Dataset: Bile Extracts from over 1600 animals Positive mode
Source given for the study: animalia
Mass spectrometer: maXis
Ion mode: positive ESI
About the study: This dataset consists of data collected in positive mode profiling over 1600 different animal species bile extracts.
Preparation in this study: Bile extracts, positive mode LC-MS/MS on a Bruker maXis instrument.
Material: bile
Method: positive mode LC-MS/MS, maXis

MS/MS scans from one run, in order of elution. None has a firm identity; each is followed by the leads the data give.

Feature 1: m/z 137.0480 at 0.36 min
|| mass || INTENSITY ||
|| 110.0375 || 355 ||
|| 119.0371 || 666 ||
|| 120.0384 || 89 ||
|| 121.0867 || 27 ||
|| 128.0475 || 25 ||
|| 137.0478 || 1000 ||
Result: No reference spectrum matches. No formula scored well. Mass differences fit H2O to 119.0371, HCN to 110.0375.

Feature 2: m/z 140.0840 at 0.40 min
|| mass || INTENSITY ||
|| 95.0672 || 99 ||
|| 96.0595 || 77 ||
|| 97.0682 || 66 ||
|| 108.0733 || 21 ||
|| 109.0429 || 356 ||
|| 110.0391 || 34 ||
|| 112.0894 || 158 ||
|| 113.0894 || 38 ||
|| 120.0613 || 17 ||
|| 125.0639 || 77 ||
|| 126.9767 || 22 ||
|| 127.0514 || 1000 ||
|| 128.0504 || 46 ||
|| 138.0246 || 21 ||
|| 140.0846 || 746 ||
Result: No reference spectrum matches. No formula scored well. Mass differences fit CO to 112.0894, CH5N to 109.0429.

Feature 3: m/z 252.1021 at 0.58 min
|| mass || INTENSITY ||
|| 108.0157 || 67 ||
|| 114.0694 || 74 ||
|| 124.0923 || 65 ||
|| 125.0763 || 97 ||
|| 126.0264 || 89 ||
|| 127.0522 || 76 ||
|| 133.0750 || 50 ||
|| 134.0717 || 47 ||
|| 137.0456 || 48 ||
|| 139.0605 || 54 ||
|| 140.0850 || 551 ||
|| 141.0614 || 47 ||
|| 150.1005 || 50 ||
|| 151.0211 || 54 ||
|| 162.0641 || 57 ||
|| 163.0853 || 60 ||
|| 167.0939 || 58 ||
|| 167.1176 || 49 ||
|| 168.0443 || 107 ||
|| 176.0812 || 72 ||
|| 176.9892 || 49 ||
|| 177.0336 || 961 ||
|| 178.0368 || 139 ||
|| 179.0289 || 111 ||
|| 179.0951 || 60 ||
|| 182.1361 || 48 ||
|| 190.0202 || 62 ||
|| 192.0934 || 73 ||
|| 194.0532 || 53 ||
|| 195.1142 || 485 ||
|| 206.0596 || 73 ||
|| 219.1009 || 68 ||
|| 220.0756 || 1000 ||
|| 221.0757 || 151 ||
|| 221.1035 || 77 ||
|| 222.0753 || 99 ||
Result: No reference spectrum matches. Candidate ion formulas, none certain: C16H14NO2+ 0.85. If right, neutral C16H13NO2, [M+H]+. If C16H14NO2+: main product ions: 220.0756 C15H10NO+, 206.0596 C14H8NO+, 168.0443 C11H6NO+. Mass differences fit CH4O to 220.0756.

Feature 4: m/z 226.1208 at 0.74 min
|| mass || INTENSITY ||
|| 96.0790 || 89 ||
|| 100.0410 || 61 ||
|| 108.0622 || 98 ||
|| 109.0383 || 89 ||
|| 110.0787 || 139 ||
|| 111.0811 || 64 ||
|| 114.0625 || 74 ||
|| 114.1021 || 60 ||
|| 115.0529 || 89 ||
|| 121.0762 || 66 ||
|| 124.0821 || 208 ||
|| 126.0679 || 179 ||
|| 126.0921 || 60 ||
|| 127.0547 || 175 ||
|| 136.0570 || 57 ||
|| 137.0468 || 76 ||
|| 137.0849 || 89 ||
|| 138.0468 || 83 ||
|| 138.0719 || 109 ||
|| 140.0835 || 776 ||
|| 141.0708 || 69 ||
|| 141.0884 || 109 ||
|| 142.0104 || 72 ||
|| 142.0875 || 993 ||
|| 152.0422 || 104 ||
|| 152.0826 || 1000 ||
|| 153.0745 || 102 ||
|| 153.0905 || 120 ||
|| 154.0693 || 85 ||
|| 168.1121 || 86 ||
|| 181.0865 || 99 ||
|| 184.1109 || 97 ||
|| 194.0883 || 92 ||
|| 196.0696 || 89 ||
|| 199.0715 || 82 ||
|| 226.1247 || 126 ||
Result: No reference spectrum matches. No formula scored well. Small ions: 100.0410 C4H6NO2+.

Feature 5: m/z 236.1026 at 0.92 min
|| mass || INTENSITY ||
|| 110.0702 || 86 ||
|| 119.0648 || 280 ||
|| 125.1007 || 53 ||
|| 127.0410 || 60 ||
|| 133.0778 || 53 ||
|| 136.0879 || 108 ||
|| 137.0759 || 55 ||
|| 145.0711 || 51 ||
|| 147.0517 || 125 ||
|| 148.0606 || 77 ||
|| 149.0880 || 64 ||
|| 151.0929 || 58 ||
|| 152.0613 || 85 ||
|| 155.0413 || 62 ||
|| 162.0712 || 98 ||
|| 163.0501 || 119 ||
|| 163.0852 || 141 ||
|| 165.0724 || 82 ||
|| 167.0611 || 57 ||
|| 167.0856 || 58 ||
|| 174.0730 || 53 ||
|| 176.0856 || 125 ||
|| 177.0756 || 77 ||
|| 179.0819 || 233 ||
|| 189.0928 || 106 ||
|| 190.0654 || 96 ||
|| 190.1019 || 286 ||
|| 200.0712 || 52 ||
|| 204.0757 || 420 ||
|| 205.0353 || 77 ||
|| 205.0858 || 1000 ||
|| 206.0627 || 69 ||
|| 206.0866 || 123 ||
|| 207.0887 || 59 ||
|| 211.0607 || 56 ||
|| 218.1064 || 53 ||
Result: Fragments: 204.0757 C10H10N3O2+, 179.0819 C9H11N2O2+, 163.0501 C8H7N2O2+. Best ion formula, uncertain: C11H14N3O3+.

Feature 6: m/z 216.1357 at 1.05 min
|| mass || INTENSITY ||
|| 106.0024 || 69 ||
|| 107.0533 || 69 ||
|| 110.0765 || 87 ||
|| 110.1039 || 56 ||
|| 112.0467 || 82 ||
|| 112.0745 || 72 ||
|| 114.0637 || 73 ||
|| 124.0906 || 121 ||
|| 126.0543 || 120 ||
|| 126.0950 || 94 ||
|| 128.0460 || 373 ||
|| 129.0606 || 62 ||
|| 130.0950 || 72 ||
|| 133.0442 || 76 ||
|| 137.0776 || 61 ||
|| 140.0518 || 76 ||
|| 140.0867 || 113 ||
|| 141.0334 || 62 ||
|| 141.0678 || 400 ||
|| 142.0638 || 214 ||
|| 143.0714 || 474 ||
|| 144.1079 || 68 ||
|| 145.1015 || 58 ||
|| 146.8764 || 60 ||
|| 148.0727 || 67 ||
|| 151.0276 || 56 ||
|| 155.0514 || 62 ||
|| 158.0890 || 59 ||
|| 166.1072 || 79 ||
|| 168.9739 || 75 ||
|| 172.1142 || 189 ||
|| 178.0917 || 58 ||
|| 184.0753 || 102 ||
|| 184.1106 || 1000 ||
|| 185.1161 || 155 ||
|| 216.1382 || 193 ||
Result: Best ion formula, uncertain: C14H18NO+. A better scan would help confirm this. Some main peaks are unassigned, so the spectrum may be mixed.

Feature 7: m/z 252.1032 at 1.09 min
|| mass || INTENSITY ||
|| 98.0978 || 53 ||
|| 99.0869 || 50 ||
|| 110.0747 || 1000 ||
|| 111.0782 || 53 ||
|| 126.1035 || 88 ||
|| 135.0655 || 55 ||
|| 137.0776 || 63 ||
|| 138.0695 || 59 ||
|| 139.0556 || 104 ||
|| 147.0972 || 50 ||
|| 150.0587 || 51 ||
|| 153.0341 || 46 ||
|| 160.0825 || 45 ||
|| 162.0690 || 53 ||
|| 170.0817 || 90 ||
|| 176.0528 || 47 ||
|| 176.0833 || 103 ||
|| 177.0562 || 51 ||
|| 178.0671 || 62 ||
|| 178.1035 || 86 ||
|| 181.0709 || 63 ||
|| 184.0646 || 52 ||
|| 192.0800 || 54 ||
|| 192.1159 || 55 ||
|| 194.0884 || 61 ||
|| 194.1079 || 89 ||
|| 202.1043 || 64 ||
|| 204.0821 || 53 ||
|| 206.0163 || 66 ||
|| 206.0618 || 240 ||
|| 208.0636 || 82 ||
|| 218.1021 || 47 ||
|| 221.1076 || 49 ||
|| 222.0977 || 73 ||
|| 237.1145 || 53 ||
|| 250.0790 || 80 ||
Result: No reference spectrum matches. No formula scored well. Mass differences fit C2H6O to 206.0618. Small ions: 98.0978 C6H12N+.

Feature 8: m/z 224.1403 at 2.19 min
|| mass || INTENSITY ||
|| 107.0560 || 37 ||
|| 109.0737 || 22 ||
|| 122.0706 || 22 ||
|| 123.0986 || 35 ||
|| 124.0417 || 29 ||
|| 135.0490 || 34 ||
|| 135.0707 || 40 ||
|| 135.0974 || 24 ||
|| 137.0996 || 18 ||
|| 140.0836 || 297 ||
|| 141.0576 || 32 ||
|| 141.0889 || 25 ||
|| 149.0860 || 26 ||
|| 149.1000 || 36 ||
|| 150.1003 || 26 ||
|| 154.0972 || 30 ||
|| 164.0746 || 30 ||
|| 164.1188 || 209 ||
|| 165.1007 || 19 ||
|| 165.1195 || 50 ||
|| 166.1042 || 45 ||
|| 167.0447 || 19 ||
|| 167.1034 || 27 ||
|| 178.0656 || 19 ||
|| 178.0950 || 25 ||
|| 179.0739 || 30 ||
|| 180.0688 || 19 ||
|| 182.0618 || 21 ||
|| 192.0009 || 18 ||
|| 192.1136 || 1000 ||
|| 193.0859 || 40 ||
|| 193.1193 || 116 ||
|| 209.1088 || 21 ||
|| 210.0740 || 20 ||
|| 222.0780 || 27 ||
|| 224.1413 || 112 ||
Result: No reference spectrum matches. No formula scored well. Mass differences fit CH4O to 192.1136, C2H4O2 to 164.1188.
